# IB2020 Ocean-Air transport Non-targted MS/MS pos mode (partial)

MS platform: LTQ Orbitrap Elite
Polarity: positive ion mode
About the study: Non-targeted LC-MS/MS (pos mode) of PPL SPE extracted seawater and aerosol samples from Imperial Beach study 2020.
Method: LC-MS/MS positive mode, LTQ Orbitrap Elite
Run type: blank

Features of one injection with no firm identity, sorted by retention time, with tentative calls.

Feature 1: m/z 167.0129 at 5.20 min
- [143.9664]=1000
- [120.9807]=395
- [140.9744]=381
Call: Likely inorganic or metal-containing ion. This scan alone may not settle the call.

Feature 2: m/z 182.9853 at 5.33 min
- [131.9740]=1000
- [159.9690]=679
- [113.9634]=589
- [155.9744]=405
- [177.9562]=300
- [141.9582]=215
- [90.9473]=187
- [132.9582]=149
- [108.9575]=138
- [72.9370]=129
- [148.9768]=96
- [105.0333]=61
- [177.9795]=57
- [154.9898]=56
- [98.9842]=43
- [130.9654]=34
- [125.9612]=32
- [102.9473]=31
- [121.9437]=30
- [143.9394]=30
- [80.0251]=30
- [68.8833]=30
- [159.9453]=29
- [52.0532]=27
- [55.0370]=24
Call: Likely inorganic or metal-containing ion.

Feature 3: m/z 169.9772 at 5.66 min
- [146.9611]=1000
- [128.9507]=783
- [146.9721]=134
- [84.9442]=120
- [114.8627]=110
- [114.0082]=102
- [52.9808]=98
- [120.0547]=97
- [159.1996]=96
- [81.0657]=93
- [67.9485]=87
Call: Likely inorganic or metal-containing ion. This scan alone may not settle the call.

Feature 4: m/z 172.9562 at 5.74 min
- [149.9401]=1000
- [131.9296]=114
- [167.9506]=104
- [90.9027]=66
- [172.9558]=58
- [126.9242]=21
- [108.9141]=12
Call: Likely inorganic or metal-containing ion.

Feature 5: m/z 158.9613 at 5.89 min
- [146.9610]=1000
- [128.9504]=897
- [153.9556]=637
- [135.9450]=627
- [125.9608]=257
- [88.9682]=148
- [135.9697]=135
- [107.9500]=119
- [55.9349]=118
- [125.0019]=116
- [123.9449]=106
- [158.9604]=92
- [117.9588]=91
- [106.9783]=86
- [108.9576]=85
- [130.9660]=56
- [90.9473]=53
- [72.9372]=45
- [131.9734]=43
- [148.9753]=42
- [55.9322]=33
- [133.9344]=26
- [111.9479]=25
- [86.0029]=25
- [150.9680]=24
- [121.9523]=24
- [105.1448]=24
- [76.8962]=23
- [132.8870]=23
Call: Likely inorganic or metal-containing ion.

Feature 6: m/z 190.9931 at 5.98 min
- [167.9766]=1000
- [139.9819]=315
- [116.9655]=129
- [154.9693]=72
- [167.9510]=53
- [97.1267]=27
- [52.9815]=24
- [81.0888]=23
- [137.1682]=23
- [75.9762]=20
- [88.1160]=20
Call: Likely inorganic or metal-containing ion.

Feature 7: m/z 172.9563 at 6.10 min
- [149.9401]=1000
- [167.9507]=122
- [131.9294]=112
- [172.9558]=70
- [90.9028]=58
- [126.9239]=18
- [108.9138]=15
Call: Likely inorganic or metal-containing ion.

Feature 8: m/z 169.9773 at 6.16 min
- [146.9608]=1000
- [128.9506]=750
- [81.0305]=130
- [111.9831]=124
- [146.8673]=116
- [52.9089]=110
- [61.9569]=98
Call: Likely inorganic or metal-containing ion. This scan alone may not settle the call.

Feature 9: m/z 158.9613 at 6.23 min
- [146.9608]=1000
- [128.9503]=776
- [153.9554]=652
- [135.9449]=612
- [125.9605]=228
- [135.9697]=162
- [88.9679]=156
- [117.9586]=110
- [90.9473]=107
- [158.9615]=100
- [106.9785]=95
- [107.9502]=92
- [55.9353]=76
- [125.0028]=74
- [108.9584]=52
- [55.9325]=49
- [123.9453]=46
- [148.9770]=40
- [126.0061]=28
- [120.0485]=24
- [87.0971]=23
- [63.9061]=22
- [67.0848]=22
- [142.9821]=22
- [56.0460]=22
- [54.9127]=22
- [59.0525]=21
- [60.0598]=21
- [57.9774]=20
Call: Likely inorganic or metal-containing ion.

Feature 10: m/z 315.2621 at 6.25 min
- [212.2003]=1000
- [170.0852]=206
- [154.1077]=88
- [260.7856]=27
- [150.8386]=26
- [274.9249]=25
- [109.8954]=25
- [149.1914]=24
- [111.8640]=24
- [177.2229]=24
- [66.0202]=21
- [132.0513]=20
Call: Tentative composition C17H35N2O3+. This scan alone may not settle the call.
Peaks:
- 212.2003 C13H26NO+

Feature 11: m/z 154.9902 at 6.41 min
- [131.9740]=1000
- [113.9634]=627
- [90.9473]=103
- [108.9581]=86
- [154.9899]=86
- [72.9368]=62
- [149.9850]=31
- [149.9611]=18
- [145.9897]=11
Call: Likely inorganic or metal-containing ion.

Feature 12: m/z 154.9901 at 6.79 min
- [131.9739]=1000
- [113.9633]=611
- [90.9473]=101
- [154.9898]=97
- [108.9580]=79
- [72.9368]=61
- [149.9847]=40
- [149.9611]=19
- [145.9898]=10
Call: Likely inorganic or metal-containing ion.

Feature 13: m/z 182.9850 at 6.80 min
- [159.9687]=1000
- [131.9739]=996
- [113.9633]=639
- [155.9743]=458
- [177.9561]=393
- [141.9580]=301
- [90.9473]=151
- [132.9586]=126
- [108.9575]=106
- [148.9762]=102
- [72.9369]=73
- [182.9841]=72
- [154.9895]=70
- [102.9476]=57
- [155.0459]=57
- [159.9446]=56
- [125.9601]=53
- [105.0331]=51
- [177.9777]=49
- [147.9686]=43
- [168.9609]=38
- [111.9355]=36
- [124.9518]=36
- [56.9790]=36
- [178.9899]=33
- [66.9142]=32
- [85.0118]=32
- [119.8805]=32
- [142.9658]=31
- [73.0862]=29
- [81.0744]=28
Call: Likely inorganic or metal-containing ion.

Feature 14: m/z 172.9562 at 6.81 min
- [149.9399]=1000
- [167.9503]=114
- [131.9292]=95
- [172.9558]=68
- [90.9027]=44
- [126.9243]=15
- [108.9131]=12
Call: Likely inorganic or metal-containing ion.

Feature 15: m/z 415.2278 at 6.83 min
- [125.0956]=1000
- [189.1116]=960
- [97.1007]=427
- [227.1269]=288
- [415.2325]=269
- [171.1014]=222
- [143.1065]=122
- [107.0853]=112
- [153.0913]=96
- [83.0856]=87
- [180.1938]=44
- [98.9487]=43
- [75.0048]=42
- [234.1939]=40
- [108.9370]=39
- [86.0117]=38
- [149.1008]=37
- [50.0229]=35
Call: Candidate ion formulas, none certain: C16H35N2O10+ (81% of fragment height).

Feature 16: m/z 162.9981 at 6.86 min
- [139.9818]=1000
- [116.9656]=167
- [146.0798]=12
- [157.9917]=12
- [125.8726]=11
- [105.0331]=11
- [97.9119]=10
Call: Likely inorganic or metal-containing ion. This scan alone may not settle the call.
